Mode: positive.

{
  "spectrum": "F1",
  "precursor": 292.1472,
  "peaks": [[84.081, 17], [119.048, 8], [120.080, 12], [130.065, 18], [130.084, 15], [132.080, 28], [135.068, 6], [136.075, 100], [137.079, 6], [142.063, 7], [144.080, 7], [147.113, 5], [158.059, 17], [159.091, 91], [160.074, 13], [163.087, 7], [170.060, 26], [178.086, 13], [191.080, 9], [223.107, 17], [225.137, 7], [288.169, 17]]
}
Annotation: Small ions: 144.080 C10H10N+, 132.080 C9H10N+, 130.065 C9H8N+, 120.080 C8H10N+, 84.081 C5H10N+. Often a marker: 130.065 (indole methylene), 84.081 (lysine or pipecolate immonium); isomers are possible. Candidate ion formulas, none certain: C15H22N3OS+ (score 0.24, explains 68%). It comes off at 2.7 min.

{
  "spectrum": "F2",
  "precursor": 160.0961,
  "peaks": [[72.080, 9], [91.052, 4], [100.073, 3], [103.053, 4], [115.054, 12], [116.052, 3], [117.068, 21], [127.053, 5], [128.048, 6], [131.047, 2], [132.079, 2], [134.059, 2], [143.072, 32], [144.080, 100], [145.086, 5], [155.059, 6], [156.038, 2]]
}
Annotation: Ion formula C7H14NO3+; adduct and structure open. Some main peaks are unassigned, so the spectrum may be mixed. It comes off at 1.7 min.

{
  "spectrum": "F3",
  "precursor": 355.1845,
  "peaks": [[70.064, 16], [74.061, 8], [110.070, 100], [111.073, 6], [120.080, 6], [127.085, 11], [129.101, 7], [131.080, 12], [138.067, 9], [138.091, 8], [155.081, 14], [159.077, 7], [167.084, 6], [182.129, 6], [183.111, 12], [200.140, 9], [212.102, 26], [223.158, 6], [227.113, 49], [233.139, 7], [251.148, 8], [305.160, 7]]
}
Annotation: Small ions: 131.080 C5H11N2O2+, 120.080 C8H10N+, 110.070 C5H8N3+, 70.064 C4H8N+. Often a marker: 110.070 (histidine immonium), 70.064 (proline immonium); isomers are possible. It comes off at 2.7 min.

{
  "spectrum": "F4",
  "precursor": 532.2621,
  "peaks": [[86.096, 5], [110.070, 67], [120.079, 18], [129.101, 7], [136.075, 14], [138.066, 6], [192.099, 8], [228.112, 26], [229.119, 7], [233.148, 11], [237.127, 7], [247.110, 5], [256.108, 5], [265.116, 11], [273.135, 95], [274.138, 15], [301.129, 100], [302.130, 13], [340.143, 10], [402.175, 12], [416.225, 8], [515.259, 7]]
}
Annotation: Small ions: 136.075 C8H10NO+, 110.070 C5H8N3+, 86.096 C5H12N+. Often a marker: 110.070 (histidine immonium); isomers are possible. It comes off at 2.7 min.

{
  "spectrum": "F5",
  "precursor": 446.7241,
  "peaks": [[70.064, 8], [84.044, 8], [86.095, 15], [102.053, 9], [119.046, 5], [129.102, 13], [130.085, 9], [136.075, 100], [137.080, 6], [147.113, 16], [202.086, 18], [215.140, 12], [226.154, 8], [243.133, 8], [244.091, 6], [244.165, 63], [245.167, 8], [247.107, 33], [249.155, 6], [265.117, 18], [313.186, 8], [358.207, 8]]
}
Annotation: Small ions: 136.075 C8H10NO+, 129.102 C6H13N2O+, 102.053 C4H8NO2+, 86.095 C5H12N+, 84.044 C4H6NO+, 70.064 C4H8N+. Often a marker: 136.075 (tyrosine immonium), 86.095 (leucine or isoleucine immonium); isomers are possible. It comes off at 2.7 min.

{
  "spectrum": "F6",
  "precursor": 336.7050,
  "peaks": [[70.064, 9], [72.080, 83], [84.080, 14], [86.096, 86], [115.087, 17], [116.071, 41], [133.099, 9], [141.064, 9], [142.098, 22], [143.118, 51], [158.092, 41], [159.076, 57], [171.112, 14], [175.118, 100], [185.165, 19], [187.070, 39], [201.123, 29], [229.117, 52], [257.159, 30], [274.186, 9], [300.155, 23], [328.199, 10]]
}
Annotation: Small ions: 116.071 C5H10NO2+, 115.087 C5H11N2O+, 86.096 C5H12N+, 84.080 C5H10N+, 72.080 C4H10N+, 70.064 C4H8N+. Often a marker: 86.096 (leucine or isoleucine immonium); isomers are possible. It comes off at 2.7 min.

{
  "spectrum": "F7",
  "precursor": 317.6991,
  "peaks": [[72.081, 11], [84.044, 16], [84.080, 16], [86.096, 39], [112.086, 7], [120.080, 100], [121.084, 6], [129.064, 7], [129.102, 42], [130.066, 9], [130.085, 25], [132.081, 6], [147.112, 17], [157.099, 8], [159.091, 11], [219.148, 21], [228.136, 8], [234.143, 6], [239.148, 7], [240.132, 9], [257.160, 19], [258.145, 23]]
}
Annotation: Small ions: 112.086 C5H10N3+, 86.096 C5H12N+, 84.080 C5H10N+, 84.044 C4H6NO+, 72.081 C4H10N+. Often a marker: 86.096 (leucine or isoleucine immonium), 84.080 (lysine or pipecolate immonium), 84.044 (glutamate or glutamine fragment); isomers are possible. It comes off at 2.7 min.

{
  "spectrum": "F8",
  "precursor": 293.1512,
  "peaks": [[70.065, 7, "C4H8N+"], [84.080, 3], [86.097, 2], [91.055, 7, "C7H7+"], [110.076, 2], [112.088, 6], [117.071, 3], [118.065, 4, "C8H8N+"], [119.049, 4], [120.080, 19, "C8H10N+"], [129.099, 3], [136.075, 22, "C8H10NO+"], [144.080, 100, "C10H10N+"], [145.083, 9], [156.081, 4], [168.080, 2], [185.103, 4], [186.094, 3], [211.153, 8], [228.182, 9], [246.112, 5, "C14H16NO3+ loss of CH5NO"], [255.194, 4]]
}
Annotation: Best ion formula, uncertain: C15H21N2O4+. Estimated probability 0.66. It comes off at 2.3 min.
Chance of each structure for C15H20N2O4 [M+H]+: NCCc1cn(C2OC(CO)C(O)C2O)c2ccccc12 (in silico) (15%); other (85%)

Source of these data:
Organism: Acinonyx jubatus
Instrument: maXis
Time: DAY 46
Material: feces
Health: healthy
Method: C18 positive ESI maXis
Project: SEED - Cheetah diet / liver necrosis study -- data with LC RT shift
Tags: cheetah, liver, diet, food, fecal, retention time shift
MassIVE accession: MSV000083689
